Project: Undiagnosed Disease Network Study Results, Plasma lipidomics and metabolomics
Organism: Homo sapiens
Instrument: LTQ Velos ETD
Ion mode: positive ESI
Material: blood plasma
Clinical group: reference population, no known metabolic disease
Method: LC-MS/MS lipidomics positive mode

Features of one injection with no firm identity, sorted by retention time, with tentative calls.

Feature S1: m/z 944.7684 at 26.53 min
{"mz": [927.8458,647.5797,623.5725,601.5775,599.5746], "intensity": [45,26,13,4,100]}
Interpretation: Best ion formula, uncertain: C61H102NO6+.
Annotated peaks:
599.5746 C41H75O2+
623.5725 C43H75O2+

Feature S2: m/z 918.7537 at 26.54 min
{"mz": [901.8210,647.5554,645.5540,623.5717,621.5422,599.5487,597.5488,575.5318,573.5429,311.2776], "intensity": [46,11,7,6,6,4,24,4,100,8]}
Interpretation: Ion formula C59H100NO6+; adduct and structure open. Likely class: Glycerolipids. A better scan would help confirm this.
Annotated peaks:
573.5429 C35H73O5+
597.5488 C40H71NO2+•
621.5422 C39H73O5+

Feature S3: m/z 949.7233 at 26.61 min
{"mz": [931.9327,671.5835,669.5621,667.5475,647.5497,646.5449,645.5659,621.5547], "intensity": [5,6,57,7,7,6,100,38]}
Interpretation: Ion formula C61H98NaO6+; adduct and structure open. A better scan would help confirm this.

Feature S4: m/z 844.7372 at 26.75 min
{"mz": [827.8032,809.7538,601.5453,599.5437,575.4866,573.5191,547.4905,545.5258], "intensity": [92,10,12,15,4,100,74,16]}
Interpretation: Best ion formula, uncertain: C53H98NO6+.

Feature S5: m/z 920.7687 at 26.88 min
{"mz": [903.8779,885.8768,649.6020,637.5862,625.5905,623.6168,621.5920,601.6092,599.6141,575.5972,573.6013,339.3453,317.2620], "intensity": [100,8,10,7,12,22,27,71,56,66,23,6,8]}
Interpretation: Best ion formula, uncertain: C59H102NO6+.

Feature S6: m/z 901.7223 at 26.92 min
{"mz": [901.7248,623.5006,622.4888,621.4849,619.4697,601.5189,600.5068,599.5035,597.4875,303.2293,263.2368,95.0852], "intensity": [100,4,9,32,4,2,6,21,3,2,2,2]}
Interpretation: Best ion formula, uncertain: C57H98NaO6+.
Annotated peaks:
95.0852 C7H11+
263.2368 C18H31O+
303.2293 C18H32NaO2+
597.4875 C39H65O4+
599.5035 C39H67O4+
601.5189 C39H69O4+
901.7248 C57H98NaO6+ precursor

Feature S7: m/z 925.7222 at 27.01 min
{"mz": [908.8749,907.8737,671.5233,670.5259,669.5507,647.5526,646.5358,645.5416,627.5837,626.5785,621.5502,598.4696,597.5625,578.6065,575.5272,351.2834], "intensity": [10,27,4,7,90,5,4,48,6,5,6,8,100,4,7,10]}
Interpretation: Ion formula C59H98NaO6+; adduct and structure open. A better scan would help confirm this.

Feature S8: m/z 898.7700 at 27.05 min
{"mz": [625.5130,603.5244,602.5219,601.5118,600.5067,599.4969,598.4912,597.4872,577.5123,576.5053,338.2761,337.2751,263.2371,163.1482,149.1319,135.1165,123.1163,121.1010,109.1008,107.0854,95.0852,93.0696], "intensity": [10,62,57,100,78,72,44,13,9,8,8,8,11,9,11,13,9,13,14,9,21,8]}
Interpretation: Best ion formula, uncertain: C57H102NO6+. The selected precursor is its M+2 isotope peak.

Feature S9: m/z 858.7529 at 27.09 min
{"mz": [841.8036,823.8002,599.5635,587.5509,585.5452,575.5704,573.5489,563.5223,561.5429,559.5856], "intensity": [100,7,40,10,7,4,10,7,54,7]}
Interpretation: Best ion formula, uncertain: C54H100NO6+.

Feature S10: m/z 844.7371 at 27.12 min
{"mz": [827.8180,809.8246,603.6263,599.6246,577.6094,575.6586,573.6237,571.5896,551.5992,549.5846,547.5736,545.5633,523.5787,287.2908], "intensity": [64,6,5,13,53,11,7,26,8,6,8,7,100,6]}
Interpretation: Best ion formula, uncertain: C53H98NO6+.

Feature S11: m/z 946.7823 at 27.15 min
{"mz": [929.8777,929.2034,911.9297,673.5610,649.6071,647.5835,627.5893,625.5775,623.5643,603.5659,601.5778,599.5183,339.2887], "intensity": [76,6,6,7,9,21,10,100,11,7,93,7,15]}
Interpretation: Best ion formula, uncertain: C61H104NO6+.
Annotated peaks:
339.2887 C21H39O3+
599.5183 C43H67O+
623.5643 C42H73NO2+•
627.5893 C39H79O5+
647.5835 C41H77NO4+•

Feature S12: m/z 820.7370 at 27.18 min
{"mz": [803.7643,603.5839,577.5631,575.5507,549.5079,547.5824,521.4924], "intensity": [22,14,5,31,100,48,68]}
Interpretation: Ion formula C51H98NO6+; adduct and structure open. A better scan would help confirm this.

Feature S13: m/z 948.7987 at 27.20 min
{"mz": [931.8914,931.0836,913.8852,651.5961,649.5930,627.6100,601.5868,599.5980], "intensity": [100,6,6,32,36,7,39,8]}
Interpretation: Best ion formula, uncertain: C61H106NO6+.

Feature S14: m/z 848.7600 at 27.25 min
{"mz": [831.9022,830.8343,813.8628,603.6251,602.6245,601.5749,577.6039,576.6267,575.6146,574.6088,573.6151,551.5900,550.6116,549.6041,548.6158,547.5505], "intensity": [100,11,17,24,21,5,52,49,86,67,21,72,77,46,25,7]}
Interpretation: Best ion formula, uncertain: C53H100NO6+. The selected precursor is its M+2 isotope peak.

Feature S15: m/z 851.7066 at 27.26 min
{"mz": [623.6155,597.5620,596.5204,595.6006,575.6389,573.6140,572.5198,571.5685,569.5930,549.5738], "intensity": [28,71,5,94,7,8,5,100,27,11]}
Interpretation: Ion formula C53H96NaO6+; adduct and structure open. A better scan would help confirm this.
